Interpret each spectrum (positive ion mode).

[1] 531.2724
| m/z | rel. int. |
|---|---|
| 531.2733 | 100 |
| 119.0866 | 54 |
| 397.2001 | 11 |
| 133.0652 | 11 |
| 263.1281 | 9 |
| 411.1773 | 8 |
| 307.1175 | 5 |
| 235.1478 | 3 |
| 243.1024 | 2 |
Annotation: Ion formula probably C33H39O6+. This ion alone may not settle the call. RT = 2.6 min.
Annotated peaks: 531.2733 precursor | 397.2001 C24H29O5+ | 307.1175 C16H19O6+ | 263.1281 C15H19O4+ | 243.1024 C15H15O3+ | 235.1478 C18H19+ | 133.0652 C9H9O+ | 119.0866 C9H11+

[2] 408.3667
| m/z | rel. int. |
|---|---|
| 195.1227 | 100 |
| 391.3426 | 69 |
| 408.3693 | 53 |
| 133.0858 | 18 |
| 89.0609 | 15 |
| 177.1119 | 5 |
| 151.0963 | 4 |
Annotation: [M+NH4]+ of C22H46O5; a weak lead is 2-[2-[2-(2-tetradecoxyethoxy)ethoxy]ethoxy]ethanol, CCCCCCCCCCCCCCOCCOCCOCCOCCO or something close to it. Likely class: Organooxygen compounds. RT = 2.6 min.
Chance of each structure for C22H46O5 [M+NH4]+: 2-[2-[2-(2-tetradecoxyethoxy)ethoxy]ethoxy]ethanol, CCCCCCCCCCCCCCOCCOCCOCCOCCO (0.51) | other (0.49)
Annotated peaks: 408.3693 precursor | 391.3426 C22H47O5+ loss of NH3 | 195.1227 C8H19O5+ | 151.0963 C6H15O4+

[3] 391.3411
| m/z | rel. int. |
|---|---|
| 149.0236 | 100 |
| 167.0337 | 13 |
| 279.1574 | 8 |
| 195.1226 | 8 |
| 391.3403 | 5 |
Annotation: Composition C22H47O5+; not identified further. This ion alone may not settle the call. RT = 2.6 min

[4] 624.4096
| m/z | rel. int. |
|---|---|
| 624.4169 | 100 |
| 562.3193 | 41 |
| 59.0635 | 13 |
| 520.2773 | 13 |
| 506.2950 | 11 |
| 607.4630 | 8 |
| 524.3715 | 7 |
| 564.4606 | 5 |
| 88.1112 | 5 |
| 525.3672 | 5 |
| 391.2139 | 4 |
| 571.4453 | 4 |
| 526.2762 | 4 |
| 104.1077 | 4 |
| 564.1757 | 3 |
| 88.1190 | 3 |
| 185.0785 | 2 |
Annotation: Fragments with one fitting formula: 104.1077 C5H14NO+, 88.1112 C5H14N+. RT = 2.5 min

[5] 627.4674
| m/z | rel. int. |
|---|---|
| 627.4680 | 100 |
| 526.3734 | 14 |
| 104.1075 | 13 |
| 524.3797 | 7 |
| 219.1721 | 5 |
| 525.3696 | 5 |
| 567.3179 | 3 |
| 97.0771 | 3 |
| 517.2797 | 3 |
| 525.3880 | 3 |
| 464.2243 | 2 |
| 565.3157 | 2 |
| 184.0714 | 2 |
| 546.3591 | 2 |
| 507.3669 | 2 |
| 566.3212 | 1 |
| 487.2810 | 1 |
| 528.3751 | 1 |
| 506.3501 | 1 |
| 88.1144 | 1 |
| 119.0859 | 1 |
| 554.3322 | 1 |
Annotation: Fragments with one fitting formula: 119.0859 C9H11+, 104.1075 C5H14NO+, 97.0771 C5H9N2+. Commonly read as 104.1075 (choline), though other structures fit. RT = 2.4 min

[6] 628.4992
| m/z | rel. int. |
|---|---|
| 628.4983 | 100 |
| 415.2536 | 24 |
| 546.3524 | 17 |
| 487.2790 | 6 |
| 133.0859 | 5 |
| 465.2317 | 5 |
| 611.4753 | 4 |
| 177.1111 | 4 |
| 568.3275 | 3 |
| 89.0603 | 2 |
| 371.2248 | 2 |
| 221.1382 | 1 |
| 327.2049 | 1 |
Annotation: Likely formula C32H66O10 ([M+NH4]+, ion C32H70NO10+). Likely class: Organooxygen compounds. RT = 2.3 min.
Chance of each structure for C32H66O10 [M+NH4]+: CCCCCCCCCCCCCCOCCOCCOCCOCCOCCOCCOCCOCCOCCO (0.44) | CCCCCCCCCCCCC(C)OCCOCCOCCOCCOCCOCCOCCOCCOCCO (in silico) (0.03) | other (0.53)
Annotated peaks: 628.4983 precursor | 611.4753 C32H67O10+ loss of NH3 | 415.2536 C18H39O10+ | 221.1382 C10H21O5+ | 177.1111 C8H17O4+ | 133.0859 C6H13O3+ | 89.0603 C4H9O2+

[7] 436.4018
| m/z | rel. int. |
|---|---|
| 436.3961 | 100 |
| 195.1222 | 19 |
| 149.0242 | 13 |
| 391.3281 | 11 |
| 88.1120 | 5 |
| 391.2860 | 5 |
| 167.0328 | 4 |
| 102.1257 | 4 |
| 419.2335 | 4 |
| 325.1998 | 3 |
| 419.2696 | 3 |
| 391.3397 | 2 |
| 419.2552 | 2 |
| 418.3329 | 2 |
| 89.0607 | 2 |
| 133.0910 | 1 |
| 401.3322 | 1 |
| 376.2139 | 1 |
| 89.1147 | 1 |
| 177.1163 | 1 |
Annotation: Fragments with one fitting formula: 89.0607 C4H9O2+, 88.1120 C5H14N+. RT = 2.6 min

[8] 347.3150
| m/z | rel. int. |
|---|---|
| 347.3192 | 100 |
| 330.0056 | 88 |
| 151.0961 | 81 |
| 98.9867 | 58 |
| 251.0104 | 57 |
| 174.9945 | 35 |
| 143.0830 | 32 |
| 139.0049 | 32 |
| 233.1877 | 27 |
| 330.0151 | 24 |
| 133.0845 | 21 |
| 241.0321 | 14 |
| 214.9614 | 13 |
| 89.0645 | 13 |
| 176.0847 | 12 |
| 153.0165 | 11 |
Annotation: Ion formula probably C20H43O4+. This scan alone may not settle the call. RT = 2.6 min

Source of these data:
Sample origin: Rattus norvegicus
Study design: Plasma metabolomics of rats selected for high or low response to training (HRT, LRT) or high or low intrinsic running capacity (HCR, LCR). Aged rats were trained or left untrained, and young, mature and old animals were compared.
Method: RP LC-QTOF
Time: 126 week of age
Strain: low capacity runner (LCR)
Sex: Male
Material: plasma
Treatment: untrained control
Data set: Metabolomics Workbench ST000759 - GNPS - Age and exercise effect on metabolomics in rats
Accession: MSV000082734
